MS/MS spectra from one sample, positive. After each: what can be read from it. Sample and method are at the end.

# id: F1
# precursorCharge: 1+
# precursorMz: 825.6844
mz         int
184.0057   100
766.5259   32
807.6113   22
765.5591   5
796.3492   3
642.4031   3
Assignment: Tentative composition C48H94N2O6P+. This scan alone may not settle the call. RT = 22.8 min

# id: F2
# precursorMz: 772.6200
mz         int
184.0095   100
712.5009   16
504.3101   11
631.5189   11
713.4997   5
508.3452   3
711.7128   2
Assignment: Tentative composition C44H87NO7P+. Much of the strong signal is not assigned to this ion. RT = 22.7 min

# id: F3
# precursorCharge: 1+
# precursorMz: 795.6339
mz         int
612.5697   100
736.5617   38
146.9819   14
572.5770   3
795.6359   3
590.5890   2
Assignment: Ion C44H89N2NaO6P+, likely [M+Na]+ of C44H89N2O6P; structure open. Likely class: Sphingolipids. Confidence 0.77. RT = 22.7 min.
Peak formulas, by exact mass: m/z 146.9819 C2H5NaO4P+; m/z 736.5617 C41H80NNaO6P+; m/z 795.6359 C44H89N2NaO6P+ (precursor)

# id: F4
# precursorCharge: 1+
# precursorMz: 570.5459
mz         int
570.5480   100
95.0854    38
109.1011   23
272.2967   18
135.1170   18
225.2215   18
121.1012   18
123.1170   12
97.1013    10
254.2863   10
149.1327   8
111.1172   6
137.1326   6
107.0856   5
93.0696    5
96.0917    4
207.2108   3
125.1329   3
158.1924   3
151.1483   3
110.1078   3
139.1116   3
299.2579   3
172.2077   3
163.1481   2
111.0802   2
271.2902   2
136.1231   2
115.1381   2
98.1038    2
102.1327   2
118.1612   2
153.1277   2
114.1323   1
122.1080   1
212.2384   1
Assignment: Small ions: 163.1481 C12H19+, 151.1483 C11H19+, 149.1327 C11H17+, 139.1116 C9H15O+, 137.1326 C10H17+, 135.1170 C10H15+, 125.1329 C9H17+, 123.1170 C9H15+, 121.1012 C9H13+, 111.1172 C8H15+, 111.0802 C7H11O+, 109.1011 C8H13+, 107.0856 C8H11+, 97.1013 C7H13+, 95.0854 C7H11+, 93.0696 C7H9+. RT = 22.6 min

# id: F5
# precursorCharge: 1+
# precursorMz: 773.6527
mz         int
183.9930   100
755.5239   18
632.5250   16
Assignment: Likely the lipid PE-Cer 42:1;O2 (C44H89N2O6P, [M+H]+). This scan alone may not settle the call. Confidence 0.79. RT = 22.4 min.
Peak formulas, by exact mass: m/z 183.9930 C7H5O4P+•

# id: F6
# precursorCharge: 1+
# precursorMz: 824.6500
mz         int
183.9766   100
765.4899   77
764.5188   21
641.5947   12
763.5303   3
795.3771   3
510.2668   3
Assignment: Tentative composition C48H91NO7P+. This scan alone may not settle the call. RT = 22.6 min

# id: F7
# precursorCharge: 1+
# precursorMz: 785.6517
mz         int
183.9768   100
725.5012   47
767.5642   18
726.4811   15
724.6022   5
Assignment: Tentative composition C45H90N2O6P+. This scan alone may not settle the call. RT = 22.5 min

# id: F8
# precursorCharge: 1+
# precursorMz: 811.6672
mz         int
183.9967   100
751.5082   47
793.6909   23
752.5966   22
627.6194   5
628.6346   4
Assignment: Tentative composition C47H92N2O6P+. This scan alone may not settle the call. Much of the strong signal is not assigned to this ion. RT = 22.5 min

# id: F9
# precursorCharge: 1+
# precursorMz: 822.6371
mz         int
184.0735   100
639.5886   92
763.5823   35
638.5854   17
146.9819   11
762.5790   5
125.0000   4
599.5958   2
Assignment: Tentatively the lipid PC O-40:5 (C48H88NO7P, [M+H]+). Confidence 0.56. RT = 22.8 min.
Peak formulas, by exact mass: m/z 184.0735 C5H15NO4P+; m/z 638.5854 C43H76NO2+; m/z 639.5886 C47H75+; m/z 762.5790 C45H81NO6P+

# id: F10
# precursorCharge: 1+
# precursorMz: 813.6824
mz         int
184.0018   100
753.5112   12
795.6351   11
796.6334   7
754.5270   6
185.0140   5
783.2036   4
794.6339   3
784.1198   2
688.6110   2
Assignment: Tentative composition C47H94N2O6P+. This scan alone may not settle the call. RT = 22.7 min

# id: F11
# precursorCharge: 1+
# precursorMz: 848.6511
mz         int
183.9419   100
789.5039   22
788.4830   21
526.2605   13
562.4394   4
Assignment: Tentative composition C50H91NO7P+. This scan alone may not settle the call. Much of the strong signal is not assigned to this ion. RT = 22.7 min

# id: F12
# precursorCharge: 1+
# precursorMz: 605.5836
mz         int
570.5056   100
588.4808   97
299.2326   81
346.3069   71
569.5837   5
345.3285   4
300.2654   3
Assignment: Likely inorganic or metal-containing ion. This scan alone may not settle the call. Confidence 0.78. RT = 22.6 min

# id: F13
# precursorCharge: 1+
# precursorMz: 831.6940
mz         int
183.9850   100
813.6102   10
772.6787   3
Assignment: Tentative composition C47H96N2O7P+. This scan alone may not settle the call. Much of the strong signal is not assigned to this ion. RT = 22.5 min

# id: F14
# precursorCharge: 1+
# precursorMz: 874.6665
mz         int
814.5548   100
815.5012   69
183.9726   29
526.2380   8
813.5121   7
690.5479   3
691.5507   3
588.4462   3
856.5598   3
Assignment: Tentative composition C52H93NO7P+. This scan alone may not settle the call. Much of the strong signal is not assigned to this ion. RT = 22.9 min

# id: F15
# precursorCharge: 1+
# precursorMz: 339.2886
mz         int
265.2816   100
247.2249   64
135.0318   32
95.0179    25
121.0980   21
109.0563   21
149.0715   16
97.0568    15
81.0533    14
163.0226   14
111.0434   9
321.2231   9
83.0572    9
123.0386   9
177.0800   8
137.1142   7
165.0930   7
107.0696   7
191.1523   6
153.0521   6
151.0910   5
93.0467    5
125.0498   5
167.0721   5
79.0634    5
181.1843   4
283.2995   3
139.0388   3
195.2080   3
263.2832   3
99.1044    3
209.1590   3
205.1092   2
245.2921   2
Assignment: Ion formula C21H39O3+; adduct and structure open. This scan alone may not settle the call. Much of the strong signal is not assigned to this ion. RT = 22.4 min

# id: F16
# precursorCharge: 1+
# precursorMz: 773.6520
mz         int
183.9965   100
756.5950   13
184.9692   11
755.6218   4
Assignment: Tentative composition C44H90N2O6P+. Much of the strong signal is not assigned to this ion. RT = 22.8 min

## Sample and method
Source: Homo sapiens
MS platform: LTQ Velos ETD
Sample: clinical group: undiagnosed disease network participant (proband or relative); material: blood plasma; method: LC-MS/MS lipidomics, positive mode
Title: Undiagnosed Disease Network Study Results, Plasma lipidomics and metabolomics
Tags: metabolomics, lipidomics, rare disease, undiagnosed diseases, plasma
